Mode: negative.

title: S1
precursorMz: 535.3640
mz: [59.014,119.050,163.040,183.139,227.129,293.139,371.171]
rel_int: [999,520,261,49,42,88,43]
ann: ["C2H3O2-","C8H7O-","C9H7O3-","C11H19O2-","C12H19O4-",null,null]
Call: Ion formula probably C31H51O7-. Estimated probability 0.88. Energy setting: 27.5.

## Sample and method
Organism listed for the study: Rosa multiflora
MS platform: Q Exactive
Title: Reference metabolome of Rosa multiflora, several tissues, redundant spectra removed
